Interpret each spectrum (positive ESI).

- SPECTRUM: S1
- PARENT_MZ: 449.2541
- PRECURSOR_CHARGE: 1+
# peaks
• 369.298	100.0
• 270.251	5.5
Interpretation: Mass differences fit SO3 to 369.298. Observed at 0.5 min. CE 30.

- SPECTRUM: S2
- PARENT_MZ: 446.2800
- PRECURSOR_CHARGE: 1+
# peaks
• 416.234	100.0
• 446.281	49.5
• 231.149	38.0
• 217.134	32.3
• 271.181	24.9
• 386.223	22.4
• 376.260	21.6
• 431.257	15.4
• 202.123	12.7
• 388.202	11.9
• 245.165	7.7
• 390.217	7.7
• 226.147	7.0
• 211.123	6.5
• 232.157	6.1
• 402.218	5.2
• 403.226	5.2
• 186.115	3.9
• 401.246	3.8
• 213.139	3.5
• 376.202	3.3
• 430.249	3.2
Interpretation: No annotation. Observed at 0.5 min. CE 30.

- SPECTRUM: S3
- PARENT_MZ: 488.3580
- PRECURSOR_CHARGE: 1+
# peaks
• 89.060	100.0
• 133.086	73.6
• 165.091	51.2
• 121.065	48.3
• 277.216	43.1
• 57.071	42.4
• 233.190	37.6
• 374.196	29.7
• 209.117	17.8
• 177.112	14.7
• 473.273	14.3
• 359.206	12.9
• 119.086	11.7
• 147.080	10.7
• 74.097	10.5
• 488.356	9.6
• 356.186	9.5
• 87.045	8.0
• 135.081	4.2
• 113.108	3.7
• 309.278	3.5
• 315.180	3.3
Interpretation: [M+NH4]+ of C26H46O7, probably CC(C)(C)CC(C)(C)c1ccc(OCCOCCOCCOCCOCCOCCO)cc1. Class: Benzene and substituted derivatives. Confidence 0.76. Observed at 0.6 min. CE 30.
Chance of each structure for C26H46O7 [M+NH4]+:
- CC(C)(C)CC(C)(C)c1ccc(OCCOCCOCCOCCOCCOCCO)cc1 0.76
- something else 0.24

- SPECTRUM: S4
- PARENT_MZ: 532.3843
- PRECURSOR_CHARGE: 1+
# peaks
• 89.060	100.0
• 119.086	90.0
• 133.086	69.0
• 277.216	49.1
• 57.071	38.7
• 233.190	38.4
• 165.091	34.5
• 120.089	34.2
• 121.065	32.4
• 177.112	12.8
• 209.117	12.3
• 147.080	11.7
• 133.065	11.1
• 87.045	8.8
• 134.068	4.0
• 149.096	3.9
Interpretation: [M+NH4]+ of C28H50O8, probably CC(C)(C)CC(C)(C)c1ccc(OCCOCCOCCOCCOCCOCCOCCO)cc1. Class: Benzene and substituted derivatives. Confidence 0.76. Observed at 0.6 min. CE 30.
Chance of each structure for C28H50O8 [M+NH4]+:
- CC(C)(C)CC(C)(C)c1ccc(OCCOCCOCCOCCOCCOCCOCCO)cc1 0.76
- something else 0.24

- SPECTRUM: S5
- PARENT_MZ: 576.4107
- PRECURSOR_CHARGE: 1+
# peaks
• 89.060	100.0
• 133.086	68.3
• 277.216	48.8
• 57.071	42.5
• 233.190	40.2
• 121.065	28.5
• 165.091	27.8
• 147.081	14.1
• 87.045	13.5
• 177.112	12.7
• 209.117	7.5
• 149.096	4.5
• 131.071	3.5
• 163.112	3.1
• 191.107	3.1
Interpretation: [M+NH4]+ of C30H54O9; best candidate, uncertain: Anapoe-X-114, CC(C)(C)CC(C)(C)c1ccc(OCCOCCOCCOCCOCCOCCOCCOCCO)cc1. Confidence 0.53. Observed at 0.6 min. CE 30.
Chance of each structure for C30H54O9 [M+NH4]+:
- Anapoe-X-114, CC(C)(C)CC(C)(C)c1ccc(OCCOCCOCCOCCOCCOCCOCCOCCO)cc1 0.53
- CCCCCCCCc1ccc(OCCOCCOCCOCCOCCOCCOCCOCCO)cc1 0.11
- something else 0.36

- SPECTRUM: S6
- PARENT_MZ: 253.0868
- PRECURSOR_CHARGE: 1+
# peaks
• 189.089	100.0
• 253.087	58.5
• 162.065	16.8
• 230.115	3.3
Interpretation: Ion C11H18NaO3S+, likely [M+Na]+ of C11H18O3S; structure open. This ion alone may not settle the call. Confidence 0.78. Observed at 0.6 min. CE 30.

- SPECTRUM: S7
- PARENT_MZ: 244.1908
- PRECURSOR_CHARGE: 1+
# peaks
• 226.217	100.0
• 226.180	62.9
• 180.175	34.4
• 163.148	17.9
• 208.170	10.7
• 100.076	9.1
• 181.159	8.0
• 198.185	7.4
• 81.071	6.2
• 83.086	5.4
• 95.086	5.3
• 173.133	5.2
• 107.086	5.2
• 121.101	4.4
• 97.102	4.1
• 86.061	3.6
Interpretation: Mass differences fit H2O to 226.180, 2 H2O to 208.170, CH2O2 + H2O to 180.175. Ion C13H26NO3+, likely [M+H]+ of C13H25NO3; structure open. Confidence 0.96. Observed at 0.6 min. CE 30.
Chance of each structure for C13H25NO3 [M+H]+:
- 13-amino-13-oxotridecanoic acid, NC(=O)CCCCCCCCCCCC(=O)O (in silico) 0.09
- N-Undecanoylglycine, CCCCCCCCCCC(=O)NCC(=O)O 0.05
- something else 0.86

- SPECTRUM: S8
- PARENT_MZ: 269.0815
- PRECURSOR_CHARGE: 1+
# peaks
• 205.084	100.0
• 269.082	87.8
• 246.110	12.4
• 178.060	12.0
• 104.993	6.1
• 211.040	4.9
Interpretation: No annotation. Observed at 0.9 min. CE 30.

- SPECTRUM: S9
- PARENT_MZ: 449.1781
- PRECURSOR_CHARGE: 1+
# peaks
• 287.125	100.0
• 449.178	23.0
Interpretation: Mass differences fit C6H10O5 to 287.125. Tentative composition C21H30NaO9+. Confidence 0.90. Observed at 1.2 min. CE 30.

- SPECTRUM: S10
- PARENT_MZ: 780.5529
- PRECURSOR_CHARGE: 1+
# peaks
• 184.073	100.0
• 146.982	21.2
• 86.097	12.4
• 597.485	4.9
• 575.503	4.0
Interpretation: Tentative composition C42H80NNaO8P+. Class: Glycerophospholipids. This ion alone may not settle the call. Confidence 0.85. Observed at 3.9 min. CE 30.

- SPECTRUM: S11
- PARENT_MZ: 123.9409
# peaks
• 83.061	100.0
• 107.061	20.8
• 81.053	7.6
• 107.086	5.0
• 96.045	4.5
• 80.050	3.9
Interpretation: Unassigned. The spectrum may be mixed. Observed at 5.4 min. CE 30.

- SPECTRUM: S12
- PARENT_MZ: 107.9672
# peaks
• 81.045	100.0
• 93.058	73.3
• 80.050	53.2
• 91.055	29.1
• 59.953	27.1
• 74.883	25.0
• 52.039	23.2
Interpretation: Unassigned. Observed at 6.1 min. CE 30.

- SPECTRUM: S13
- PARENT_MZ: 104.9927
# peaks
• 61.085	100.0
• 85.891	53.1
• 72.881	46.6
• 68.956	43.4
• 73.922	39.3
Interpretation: Likely inorganic or metal-containing ion. Confidence 0.65. Observed at 6.9 min. CE 30.

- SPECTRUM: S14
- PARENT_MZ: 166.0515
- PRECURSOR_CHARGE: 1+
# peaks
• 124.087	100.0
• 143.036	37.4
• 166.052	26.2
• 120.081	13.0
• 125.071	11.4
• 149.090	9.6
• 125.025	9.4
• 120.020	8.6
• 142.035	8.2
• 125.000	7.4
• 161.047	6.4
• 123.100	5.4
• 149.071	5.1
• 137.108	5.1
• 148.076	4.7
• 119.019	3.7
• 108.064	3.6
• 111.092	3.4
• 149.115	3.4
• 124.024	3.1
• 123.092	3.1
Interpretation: Unassigned. The spectrum may be mixed. Observed at 7.0 min. CE 30.

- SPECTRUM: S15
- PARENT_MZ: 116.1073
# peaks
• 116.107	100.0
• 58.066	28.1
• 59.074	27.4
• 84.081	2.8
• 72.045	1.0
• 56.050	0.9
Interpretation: [M]+ of C6H14NO, probably Acetonyltrimethylammonium, CC(=O)C[N+](C)(C)C. Confidence 0.78. Observed at 8.0 min. CE 30.
Chance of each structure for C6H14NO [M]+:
- Acetonyltrimethylammonium, CC(=O)C[N+](C)(C)C 0.78
- something else 0.22

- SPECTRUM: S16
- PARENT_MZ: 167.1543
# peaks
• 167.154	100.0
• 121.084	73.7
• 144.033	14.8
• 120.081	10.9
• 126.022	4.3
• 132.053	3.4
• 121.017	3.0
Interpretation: Tentative composition C10H19N2+. The spectrum may be mixed. Observed at 8.1 min. CE 30.

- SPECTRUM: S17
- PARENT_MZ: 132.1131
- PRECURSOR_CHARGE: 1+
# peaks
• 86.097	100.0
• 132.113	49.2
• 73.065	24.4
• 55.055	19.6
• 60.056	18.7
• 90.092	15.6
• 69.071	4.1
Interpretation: Ion C5H14N3O+, likely [M+H]+ of C5H13N3O; structure open. The spectrum may be mixed. Observed at 8.4 min. CE 30.

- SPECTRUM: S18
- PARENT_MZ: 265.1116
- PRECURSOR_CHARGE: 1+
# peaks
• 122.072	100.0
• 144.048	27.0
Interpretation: Ion formula C12H17N4OS+; adduct and structure open. Class: Diazines. Confidence 1.00. Observed at 9.1 min. CE 30.

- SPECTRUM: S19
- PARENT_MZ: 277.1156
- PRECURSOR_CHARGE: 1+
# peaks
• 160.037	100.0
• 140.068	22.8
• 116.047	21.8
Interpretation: Ranked ion formulas (unconfirmed): C12H18N2NaO4+ (score 0.10, explains 94%). Observed at 9.3 min. CE 30.

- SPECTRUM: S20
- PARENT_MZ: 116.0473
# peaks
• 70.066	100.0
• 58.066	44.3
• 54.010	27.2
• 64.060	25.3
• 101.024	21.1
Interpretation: Ion formula C6H7NNa+; adduct and structure open. May be an in-source fragment. Observed at 9.3 min. CE 30.

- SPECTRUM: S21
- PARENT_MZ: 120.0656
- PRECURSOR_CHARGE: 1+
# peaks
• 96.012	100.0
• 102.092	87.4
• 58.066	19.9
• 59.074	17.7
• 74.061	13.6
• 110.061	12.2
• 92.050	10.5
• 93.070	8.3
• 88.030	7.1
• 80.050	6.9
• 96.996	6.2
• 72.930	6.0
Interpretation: Low-mass fragments fit 74.061 C3H8NO+. The spectrum may be mixed. Observed at 9.7 min. CE 30.

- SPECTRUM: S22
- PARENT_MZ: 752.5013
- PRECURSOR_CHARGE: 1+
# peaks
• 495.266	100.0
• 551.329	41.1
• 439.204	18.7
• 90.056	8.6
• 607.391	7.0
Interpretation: Low-mass fragments fit 90.056 C3H8NO2+. Ranked ion formulas (unconfirmed): C45H71NO6P+ (score 0.67, explains 96%). Observed at 10.4 min. CE 30.

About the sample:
Source: Mus musculus
Acquired on: Thermo Q Exactive HF-X Orbitrap
Sample: extract: acetonitrile/methanol/water 4/4/2; method: HILIC positive mode; treatment: fed (control); genotype: wild type; material: Liver
Data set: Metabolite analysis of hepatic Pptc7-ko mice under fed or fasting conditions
